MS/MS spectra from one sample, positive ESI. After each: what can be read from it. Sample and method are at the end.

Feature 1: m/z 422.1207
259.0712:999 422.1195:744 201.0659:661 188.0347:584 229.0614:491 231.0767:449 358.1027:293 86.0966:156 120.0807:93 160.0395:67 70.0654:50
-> Ion C18H20N3O9+, likely [M+H]+ of C18H19N3O9; structure open. Retention 6.7 min.
Annotated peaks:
  70.0654 C4H8N+
  86.0966 C5H12N+
  120.0807 C8H10N+
  160.0395 C9H6NO2+
  188.0347 C10H6NO3+
  201.0659 C11H9N2O2+
  229.0614 C12H9N2O3+ (loss of C6H11NO6)
  231.0767 C12H11N2O3+ (loss of C6H9NO6)
  259.0712 C13H11N2O4+ (loss of C5H9NO5)
  358.1027 C17H16N3O6+ (loss of CH2O2 + H2O)
  422.1195 C18H20N3O9+ (precursor)

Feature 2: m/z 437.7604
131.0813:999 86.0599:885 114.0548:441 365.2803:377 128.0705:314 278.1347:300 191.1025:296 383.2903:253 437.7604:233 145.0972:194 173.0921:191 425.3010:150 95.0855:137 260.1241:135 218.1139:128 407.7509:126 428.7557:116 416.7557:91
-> By mass alone: 173.0921 C7H13N2O3+, 145.0972 C6H13N2O2+, 131.0813 C5H11N2O2+, 128.0705 C6H10NO2+, 114.0548 C5H8NO2+, 95.0855 C7H11+, 86.0599 C4H8NO+. Formula: undetermined. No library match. Retention 11.0 min.

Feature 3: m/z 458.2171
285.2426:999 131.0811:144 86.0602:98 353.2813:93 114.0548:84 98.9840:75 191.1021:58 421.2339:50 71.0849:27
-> By mass alone: 131.0811 C5H11N2O2+, 114.0548 C5H8NO2+, 86.0602 C4H8NO+. Formula: undetermined. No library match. Retention 11.2 min.

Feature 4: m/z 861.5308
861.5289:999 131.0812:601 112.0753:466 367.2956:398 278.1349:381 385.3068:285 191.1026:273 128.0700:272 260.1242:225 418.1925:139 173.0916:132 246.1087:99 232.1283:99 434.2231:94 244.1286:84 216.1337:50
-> By mass alone: 173.0916 C7H13N2O3+, 131.0812 C5H11N2O2+, 112.0753 C6H10NO+. Formula: undetermined. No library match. Retention 11.4 min.

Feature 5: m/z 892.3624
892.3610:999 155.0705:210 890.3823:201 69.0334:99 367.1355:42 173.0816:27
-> By mass alone: 155.0705 C8H11O3+, 69.0334 C4H5O+. Formula: undetermined. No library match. Retention 15.5 min.

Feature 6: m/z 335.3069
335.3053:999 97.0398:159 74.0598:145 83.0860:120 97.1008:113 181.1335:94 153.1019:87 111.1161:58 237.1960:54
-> Ion formula probably C21H39N2O+. Retention 16.2 min.
Structure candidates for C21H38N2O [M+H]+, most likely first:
  2-cyano-N-octadec-9-enylacetamide, CCCCCCCCC=CCCCCCCCCNC(=O)CC#N 0.43
  N-(2-cyanoethyl)octadec-9-enamide, CCCCCCCCC=CCCCCCCCC(=O)NCCC#N 0.11
  other 0.46
Annotated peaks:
  74.0598 C3H8NO+
  83.0860 C6H11+
  97.0398 C4H5N2O+
  97.1008 C7H13+
  111.1161 C8H15+
  153.1019 C8H13N2O+ (loss of C13H26)
  181.1335 C10H17N2O+ (loss of C11H22)
  237.1960 C14H25N2O+ (loss of C7H14)
  335.3053 C21H39N2O+ (precursor)

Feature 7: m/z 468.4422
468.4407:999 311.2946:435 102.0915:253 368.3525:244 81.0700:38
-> [M+H]+ of C29H57NO3; probably CCCCCCCCCCCCCCCCCC(=O)OCCN1C(C)(C)CC(O)CC1(C)C or a near isomer. Retention 16.7 min.
Structure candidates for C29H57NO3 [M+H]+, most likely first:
  CCCCCCCCCCCCCCCCCC(=O)OCCN1C(C)(C)CC(O)CC1(C)C 0.70
  other 0.30
Annotated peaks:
  81.0700 C6H9+
  102.0915 C5H12NO+
  311.2946 C20H39O2+ (loss of C9H19NO)
  368.3525 C23H46NO2+ (loss of C6H12O)
  468.4407 C29H58NO3+ (precursor)

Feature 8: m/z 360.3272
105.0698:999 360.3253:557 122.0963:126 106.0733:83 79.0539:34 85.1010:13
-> [M+H]+ of C24H41NO; probably C16 0 N-Acyl 2-phenylethylamine, CCCCCCCCCCCCCCCC(=O)NCCc1ccccc1 or a near isomer. Retention 18.1 min.
Structure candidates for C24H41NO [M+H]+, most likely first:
  C16 0 N-Acyl 2-phenylethylamine, CCCCCCCCCCCCCCCC(=O)NCCc1ccccc1 0.80
  other 0.20
Annotated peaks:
  105.0698 C8H9+
  122.0963 C8H12N+
  360.3253 C24H42NO+ (precursor)

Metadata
Organism or sample type: Vibrio
Acquired on: impact II
Sample metadata: extract: Lyophilized; strain: Of-T6-17; medium: agar
Study: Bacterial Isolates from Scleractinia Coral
